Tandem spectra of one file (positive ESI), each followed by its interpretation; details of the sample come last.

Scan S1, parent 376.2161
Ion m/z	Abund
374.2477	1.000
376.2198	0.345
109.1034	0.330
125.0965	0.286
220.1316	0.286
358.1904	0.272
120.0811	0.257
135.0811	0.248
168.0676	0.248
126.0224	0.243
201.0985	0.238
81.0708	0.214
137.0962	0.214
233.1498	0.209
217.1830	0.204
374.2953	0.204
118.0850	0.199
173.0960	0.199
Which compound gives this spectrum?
Fragments with one fitting formula: 135.0811 C9H11O+, 120.0811 C8H10N+, 118.0850 C5H12NO2+, 81.0708 C6H9+. Formula: undetermined. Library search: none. It comes off at 3.5 min.

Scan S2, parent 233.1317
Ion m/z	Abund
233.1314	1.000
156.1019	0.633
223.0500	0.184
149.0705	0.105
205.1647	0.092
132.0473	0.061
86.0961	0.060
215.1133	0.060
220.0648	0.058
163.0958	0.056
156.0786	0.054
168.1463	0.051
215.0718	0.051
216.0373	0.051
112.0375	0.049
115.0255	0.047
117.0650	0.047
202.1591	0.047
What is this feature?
Tentative composition C10H21N2O2S+. The call may need more than this one scan. Confidence 0.67. It comes off at 3.5 min.
Assigned peaks: 86.0961 C5H12N+; 117.0650 C4H9N2O2+; 132.0473 C5H10NOS+; 156.1019 C8H14NO2+; 233.1314 precursor

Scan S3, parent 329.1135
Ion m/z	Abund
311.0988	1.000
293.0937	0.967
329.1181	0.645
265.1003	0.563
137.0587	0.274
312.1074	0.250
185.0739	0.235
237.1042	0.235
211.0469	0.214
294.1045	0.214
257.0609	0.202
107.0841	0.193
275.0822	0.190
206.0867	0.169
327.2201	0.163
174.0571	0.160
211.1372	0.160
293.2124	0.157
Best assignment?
Losses from the precursor: 2 H2O to 293.0937, 3 H2O to 275.0822. Formula: undetermined. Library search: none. It comes off at 3.6 min.

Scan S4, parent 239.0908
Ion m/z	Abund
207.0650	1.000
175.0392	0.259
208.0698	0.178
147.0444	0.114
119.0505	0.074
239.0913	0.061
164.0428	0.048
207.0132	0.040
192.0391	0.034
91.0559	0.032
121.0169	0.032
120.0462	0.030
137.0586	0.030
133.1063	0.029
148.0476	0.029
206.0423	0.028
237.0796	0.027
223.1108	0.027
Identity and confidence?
Losses from the precursor: CH4O to 207.0650. Formula candidates: C12H15O5+ 0.57. Top candidate: [M+H]+ of C12H14O5. If C12H15O5+: main product ions: 207.0650 C11H11O4+, 175.0392 C10H7O3+, 147.0444 C9H7O2+. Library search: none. It comes off at 3.7 min.

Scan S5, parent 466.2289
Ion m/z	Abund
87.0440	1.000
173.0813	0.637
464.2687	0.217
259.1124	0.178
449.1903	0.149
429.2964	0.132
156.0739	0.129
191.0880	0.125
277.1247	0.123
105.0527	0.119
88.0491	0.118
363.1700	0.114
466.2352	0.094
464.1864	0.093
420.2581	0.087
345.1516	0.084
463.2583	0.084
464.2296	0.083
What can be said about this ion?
Tentative composition C20H36NO11+. Confidence 0.82. It comes off at 3.7 min.
Candidates for C20H32O11 [M+NH4]+, with the chance of each: 0.38 CC(O)CC(=O)OC(C)CC(=O)OC(C)CC(=O)OC(C)CC(=O)OC(C)CC(=O)O; 0.62 other
Assigned peaks: 87.0440 C4H7O2+; 173.0813 C8H13O4+; 345.1516 C16H25O8+; 363.1700 C19H25NO6+•

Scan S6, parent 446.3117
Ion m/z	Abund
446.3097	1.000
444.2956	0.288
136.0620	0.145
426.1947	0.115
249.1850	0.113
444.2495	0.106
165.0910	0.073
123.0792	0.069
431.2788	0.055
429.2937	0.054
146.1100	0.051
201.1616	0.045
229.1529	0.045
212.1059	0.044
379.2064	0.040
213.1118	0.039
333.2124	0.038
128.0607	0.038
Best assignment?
Formula: undetermined. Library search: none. It comes off at 3.8 min.

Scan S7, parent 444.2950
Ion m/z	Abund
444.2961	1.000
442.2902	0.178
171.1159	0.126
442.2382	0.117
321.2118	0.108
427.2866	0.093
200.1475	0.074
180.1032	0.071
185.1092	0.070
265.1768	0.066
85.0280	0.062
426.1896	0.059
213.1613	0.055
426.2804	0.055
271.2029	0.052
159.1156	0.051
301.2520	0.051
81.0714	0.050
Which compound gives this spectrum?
Fragments with one fitting formula: 85.0280 C4H5O2+. Formula: undetermined. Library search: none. It comes off at 3.8 min.

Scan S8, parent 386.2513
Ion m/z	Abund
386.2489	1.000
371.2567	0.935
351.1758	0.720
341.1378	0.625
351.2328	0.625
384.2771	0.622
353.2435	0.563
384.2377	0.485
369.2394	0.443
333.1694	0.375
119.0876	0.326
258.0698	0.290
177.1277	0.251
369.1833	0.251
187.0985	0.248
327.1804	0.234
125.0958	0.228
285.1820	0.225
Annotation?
Formula: undetermined. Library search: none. It comes off at 3.8 min.

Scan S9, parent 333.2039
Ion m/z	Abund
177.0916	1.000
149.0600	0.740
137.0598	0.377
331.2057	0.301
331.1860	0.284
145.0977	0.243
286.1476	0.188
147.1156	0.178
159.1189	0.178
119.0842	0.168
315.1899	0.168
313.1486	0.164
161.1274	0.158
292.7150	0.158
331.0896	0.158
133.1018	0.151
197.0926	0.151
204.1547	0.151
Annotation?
Tentative composition C20H29O4+. The call may need more than this one scan. Much of the strong signal is not assigned to this ion. It comes off at 3.8 min.

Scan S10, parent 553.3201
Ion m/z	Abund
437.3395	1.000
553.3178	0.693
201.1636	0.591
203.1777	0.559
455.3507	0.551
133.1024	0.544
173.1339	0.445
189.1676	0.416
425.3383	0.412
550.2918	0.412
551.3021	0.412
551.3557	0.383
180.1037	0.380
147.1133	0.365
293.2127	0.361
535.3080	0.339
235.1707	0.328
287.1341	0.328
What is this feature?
Tentative composition C30H49O7S+. It comes off at 3.9 min.

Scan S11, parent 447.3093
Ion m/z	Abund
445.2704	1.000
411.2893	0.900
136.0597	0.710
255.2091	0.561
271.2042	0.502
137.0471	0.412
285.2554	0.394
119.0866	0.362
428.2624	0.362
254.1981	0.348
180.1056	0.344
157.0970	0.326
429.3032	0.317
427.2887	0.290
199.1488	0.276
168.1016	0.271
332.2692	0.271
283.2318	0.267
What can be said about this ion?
Tentative composition C27H43O5+. It comes off at 4.0 min.

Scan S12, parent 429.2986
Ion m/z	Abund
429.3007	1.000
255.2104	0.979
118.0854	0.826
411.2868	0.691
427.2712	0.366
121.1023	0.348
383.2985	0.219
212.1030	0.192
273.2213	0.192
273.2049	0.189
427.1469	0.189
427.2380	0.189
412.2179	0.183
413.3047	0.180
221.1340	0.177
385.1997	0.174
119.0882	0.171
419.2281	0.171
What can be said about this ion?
Tentative composition C27H41O4+. It comes off at 4.1 min.

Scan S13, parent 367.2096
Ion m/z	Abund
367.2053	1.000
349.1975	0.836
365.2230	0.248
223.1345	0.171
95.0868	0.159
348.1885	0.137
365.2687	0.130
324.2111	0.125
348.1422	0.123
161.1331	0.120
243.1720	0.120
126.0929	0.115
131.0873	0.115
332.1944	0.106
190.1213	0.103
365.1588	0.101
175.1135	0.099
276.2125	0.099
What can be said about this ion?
Losses from the precursor: H2O to 349.1975. Fragments with one fitting formula: 161.1331 C12H17+. Formula: undetermined. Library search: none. It comes off at 4.1 min.

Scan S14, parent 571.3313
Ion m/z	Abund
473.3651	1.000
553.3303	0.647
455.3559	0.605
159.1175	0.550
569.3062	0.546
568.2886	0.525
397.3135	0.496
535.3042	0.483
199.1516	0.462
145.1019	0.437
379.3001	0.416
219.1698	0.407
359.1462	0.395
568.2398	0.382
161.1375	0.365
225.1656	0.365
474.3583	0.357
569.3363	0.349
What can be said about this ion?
Fragments with one fitting formula: 159.1175 C12H15+, 145.1019 C11H13+. Formula: undetermined. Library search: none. It comes off at 4.1 min.

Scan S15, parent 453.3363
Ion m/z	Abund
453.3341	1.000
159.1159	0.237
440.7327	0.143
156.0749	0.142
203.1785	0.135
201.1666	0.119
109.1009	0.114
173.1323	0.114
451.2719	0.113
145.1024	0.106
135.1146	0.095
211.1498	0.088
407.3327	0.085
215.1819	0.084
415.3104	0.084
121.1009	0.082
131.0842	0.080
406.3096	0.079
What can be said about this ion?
Composition C30H45O3+; not identified further. It comes off at 4.2 min.

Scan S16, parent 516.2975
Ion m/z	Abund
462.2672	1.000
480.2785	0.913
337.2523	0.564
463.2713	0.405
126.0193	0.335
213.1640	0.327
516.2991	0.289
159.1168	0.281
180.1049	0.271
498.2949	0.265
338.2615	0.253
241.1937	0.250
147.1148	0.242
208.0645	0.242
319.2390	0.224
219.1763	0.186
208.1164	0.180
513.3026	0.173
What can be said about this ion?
Likely formula C26H45NO7S ([M+H]+, ion C26H46NO7S+). Class: Steroids and steroid derivatives. Confidence 0.87. It comes off at 4.2 min.
Candidates for C26H45NO7S [M+H]+, with the chance of each: 0.06 taurohyocholic acid, CC(CCC(=O)NCCS(=O)(=O)O)C1CCC2C3C(O)C(O)C4CC(O)CCC4(C)C3CCC12C; 0.05 CC(CCC(=O)NCCS(=O)(=O)O)C1CCC2C3(O)CCC4CC(O)CCC4(C)C3CC(O)C12C; 0.89 other
Assigned peaks: 126.0193 C5H4NO3+; 159.1168 C12H15+; 180.1049 C7H18NO2S+; 208.0645 C7H14NO4S+; 213.1640 C16H21+; 219.1763 C12H27OS+; 241.1937 C18H25+; 337.2523 C24H33O+; 462.2672 C26H40NO4S+; 480.2785 C26H42NO5S+; 516.2991 precursor

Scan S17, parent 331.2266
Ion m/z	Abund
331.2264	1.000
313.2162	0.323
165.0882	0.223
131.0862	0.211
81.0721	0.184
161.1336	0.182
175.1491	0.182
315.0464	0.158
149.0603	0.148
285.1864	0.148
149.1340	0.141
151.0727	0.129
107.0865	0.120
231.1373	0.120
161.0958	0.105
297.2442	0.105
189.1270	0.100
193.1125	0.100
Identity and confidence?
Composition C21H31O3+; not identified further. It comes off at 4.2 min.

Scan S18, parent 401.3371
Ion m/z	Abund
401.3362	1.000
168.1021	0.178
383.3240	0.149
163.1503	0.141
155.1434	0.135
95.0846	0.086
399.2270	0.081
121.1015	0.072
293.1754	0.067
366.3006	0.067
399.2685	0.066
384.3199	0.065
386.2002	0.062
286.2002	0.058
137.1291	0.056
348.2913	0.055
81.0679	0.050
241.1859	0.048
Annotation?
Losses from the precursor: H2O to 383.3240, H2O + NH3 to 366.3006. Fragments with one fitting formula: 121.1015 C9H13+. Formula: undetermined. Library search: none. It comes off at 4.3 min.

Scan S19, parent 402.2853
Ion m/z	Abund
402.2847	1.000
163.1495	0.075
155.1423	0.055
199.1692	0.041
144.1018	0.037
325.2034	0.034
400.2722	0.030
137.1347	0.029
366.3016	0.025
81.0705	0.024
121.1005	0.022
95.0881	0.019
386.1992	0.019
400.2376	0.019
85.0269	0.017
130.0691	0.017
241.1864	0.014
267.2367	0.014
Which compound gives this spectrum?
Tentative composition C21H40NO6+. It comes off at 4.3 min.

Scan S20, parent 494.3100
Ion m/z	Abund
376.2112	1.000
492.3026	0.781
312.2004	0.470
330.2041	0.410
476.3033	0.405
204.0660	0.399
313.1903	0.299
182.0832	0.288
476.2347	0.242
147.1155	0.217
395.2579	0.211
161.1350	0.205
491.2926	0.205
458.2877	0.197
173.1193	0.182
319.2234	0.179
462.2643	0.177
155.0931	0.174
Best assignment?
Losses from the precursor: 2 H2O to 458.2877. Formula: undetermined. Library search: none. It comes off at 4.3 min.

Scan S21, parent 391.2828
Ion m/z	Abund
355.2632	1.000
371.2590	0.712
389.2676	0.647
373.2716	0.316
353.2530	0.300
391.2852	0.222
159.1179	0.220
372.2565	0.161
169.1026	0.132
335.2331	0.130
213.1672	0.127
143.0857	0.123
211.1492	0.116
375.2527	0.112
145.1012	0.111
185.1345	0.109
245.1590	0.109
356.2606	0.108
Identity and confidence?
Composition C24H39O4+; not identified further. It comes off at 4.4 min.

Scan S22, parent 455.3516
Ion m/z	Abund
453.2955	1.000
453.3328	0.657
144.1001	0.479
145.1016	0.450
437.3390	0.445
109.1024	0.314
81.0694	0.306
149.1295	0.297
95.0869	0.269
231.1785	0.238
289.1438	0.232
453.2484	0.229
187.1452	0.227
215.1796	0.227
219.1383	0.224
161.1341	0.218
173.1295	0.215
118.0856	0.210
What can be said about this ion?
Losses from the precursor: H2O to 437.3390. Fragments with one fitting formula: 145.1016 C11H13+, 118.0856 C5H12NO2+, 109.1024 C8H13+, 81.0694 C6H9+. Formula: undetermined. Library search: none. It comes off at 4.4 min.

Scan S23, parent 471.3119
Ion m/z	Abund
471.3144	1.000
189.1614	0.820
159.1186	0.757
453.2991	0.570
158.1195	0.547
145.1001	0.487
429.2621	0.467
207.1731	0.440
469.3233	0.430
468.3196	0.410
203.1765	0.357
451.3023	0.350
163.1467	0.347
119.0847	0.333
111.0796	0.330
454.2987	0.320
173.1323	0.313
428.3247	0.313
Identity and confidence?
Losses from the precursor: H2O to 453.2991, C3H6 to 429.2621. Fragments with one fitting formula: 173.1323 C13H17+. Formula: undetermined. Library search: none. It comes off at 4.4 min.

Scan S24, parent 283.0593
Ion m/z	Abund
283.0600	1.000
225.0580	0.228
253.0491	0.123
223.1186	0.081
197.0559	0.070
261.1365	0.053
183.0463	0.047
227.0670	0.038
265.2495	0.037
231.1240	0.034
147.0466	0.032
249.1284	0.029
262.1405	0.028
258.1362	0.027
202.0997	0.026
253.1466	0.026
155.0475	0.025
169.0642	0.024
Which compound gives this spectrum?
Tentative composition C16H11O5+. It comes off at 4.4 min.

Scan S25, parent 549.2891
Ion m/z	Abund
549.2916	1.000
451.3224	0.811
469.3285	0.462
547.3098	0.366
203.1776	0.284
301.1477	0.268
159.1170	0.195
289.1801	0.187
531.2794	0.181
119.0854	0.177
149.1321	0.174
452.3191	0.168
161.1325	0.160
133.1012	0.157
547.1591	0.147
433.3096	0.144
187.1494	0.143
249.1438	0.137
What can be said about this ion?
Tentative composition C30H45O7S+. Confidence 0.60. It comes off at 4.5 min.
Assigned peaks: 119.0854 C9H11+; 133.1012 C10H13+; 149.1321 C11H17+; 159.1170 C12H15+; 161.1325 C12H17+; 187.1494 C14H19+; 289.1801 C18H25O3+; 301.1477 C15H25O4S+; 451.3224 C30H43O3+; 469.3285 C30H45O4+; 531.2794 C30H43O6S+; 549.2916 precursor

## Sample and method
Species: Mus musculus
Acquired on: maXis
Study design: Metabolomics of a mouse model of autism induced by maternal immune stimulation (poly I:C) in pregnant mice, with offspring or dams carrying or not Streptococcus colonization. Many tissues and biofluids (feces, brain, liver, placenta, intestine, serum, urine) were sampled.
Material: cecum
Treatment: poly I:C, Streptococcus
Title: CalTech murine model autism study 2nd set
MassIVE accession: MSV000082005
